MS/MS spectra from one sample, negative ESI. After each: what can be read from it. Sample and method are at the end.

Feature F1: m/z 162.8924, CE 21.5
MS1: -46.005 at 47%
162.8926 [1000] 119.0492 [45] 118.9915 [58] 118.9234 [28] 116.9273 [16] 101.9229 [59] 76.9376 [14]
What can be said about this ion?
Likely inorganic or metal-containing ion. A better scan would help confirm this. (p = 0.78). Eluted at 1230 s.

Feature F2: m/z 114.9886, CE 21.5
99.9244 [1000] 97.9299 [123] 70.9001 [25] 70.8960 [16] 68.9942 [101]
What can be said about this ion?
Likely inorganic or metal-containing ion. A better scan would help confirm this. (p = 0.78) The spectrum may be mixed. Eluted at 1231 s.

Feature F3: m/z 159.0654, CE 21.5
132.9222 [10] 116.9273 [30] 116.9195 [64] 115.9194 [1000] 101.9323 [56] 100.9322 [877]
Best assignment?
Likely inorganic or metal-containing ion. (p = 0.80) The spectrum may be mixed. Eluted at 1231 s.

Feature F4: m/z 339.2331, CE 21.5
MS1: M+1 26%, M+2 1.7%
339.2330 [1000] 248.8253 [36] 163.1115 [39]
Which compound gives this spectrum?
The ion is C23H31O2-. Eluted at 1231 s.

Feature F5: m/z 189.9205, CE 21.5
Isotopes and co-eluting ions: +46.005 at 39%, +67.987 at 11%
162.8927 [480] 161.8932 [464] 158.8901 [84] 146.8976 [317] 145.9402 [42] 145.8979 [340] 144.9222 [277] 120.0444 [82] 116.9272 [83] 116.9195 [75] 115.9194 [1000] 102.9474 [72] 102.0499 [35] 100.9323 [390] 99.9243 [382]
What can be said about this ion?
Likely inorganic or metal-containing ion. (p = 0.80). Eluted at 1231 s.

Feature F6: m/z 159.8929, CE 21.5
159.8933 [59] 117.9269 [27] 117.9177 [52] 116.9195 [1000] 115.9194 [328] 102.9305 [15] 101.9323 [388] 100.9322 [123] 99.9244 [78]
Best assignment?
Likely inorganic or metal-containing ion. (p = 0.80) The spectrum may be mixed. Eluted at 1232 s.

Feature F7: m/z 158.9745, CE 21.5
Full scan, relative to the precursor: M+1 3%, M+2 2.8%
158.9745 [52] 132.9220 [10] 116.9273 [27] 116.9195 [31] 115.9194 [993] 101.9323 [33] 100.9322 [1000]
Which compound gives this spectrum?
Likely inorganic or metal-containing ion. (p = 0.80). Eluted at 1233 s.

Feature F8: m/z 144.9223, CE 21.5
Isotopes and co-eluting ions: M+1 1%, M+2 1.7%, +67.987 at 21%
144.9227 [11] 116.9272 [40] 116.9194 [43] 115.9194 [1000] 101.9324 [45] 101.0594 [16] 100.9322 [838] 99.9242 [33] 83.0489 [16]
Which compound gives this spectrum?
Likely inorganic or metal-containing ion. (p = 0.80). Eluted at 1233 s.

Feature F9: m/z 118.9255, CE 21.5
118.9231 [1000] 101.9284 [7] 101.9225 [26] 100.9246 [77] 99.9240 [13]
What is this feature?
Likely inorganic or metal-containing ion. (p = 0.80). Eluted at 1233 s.

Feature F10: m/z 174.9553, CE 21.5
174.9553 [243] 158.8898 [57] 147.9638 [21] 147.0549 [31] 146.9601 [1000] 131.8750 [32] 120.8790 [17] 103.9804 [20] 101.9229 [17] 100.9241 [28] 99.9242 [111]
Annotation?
Likely inorganic or metal-containing ion. A better scan would help confirm this. (p = 0.78). Eluted at 1233 s.

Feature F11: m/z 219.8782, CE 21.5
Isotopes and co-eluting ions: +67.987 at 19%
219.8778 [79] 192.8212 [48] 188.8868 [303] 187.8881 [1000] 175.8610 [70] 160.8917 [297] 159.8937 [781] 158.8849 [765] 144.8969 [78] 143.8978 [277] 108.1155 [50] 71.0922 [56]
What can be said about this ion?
Likely inorganic or metal-containing ion. (p = 0.80). Eluted at 1234 s.

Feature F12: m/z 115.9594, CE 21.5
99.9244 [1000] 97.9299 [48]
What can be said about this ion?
Likely inorganic or metal-containing ion. A better scan would help confirm this. (p = 0.76) The spectrum may be mixed. Eluted at 1234 s.

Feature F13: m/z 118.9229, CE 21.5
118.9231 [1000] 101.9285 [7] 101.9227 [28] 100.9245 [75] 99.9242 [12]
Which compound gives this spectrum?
Likely inorganic or metal-containing ion. (p = 0.80). Eluted at 1235 s.

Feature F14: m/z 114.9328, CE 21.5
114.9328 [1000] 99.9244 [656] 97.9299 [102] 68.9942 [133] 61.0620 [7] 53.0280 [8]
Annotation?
Likely inorganic or metal-containing ion. A better scan would help confirm this. (p = 0.78). Eluted at 1235 s.

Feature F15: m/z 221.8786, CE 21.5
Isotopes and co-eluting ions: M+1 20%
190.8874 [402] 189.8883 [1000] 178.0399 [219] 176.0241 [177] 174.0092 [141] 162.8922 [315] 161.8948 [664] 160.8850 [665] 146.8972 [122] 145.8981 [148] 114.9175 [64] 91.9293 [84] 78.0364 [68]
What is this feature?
Likely inorganic or metal-containing ion. (p = 0.80). Eluted at 1235 s.

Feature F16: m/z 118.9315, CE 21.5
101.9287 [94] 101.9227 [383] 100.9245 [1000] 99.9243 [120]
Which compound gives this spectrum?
Likely inorganic or metal-containing ion. (p = 0.80) The spectrum may be mixed. Eluted at 1236 s.

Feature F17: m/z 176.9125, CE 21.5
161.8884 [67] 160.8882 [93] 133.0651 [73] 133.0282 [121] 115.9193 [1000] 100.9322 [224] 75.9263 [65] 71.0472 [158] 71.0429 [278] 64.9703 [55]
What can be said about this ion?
Likely inorganic or metal-containing ion. (p = 0.80). Eluted at 1236 s.

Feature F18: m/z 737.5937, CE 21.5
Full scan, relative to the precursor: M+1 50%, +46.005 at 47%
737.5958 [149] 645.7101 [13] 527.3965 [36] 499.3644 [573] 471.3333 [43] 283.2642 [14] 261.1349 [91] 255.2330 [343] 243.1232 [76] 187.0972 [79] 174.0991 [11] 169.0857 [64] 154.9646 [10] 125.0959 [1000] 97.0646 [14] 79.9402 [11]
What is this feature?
The ion is C44H81O8-. Eluted at 1239 s.

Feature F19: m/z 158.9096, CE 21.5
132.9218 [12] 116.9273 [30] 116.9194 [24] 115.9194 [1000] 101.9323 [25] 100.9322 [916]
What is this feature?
Likely inorganic or metal-containing ion. (p = 0.80) The spectrum may be mixed. Eluted at 1239 s.

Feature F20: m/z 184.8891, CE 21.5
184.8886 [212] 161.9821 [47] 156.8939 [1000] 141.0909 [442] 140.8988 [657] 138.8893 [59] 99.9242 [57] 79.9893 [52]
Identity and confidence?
Neutral losses: CO to 156.8939, CO2 to 140.8988. The spectrum may be mixed. Eluted at 1239 s.

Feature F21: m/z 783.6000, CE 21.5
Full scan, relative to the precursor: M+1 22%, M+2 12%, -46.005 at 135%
745.3124 [98] 737.5936 [516][C44H81O8- (CH2O2 lost)] 499.3639 [799][C28H51O7-] 422.8082 [92] 314.0857 [69] 261.1361 [106] 255.2323 [287][C16H31O2-] 187.0975 [102][C9H15O4-] 125.0959 [1000] 118.0839 [80]
Which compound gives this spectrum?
The ion is C45H83O10-. (p = 0.98). Eluted at 1240 s.

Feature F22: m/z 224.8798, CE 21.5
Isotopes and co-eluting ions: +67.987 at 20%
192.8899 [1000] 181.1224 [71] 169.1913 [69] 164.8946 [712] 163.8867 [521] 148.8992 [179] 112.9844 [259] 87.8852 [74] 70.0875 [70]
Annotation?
Likely inorganic or metal-containing ion. (p = 0.80). Eluted at 1240 s.

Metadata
Sample origin: Solanum lycopersicum
Instrument: Thermo Q Exactive Plus Orbitrap
Study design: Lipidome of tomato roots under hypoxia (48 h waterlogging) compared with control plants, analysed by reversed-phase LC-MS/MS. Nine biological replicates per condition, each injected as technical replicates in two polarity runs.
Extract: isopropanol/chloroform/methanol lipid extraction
Strain: Moneymaker
Treatment: control (no waterlogging)
Material: roots
Method: C30 reversed phase, negative mode
Title: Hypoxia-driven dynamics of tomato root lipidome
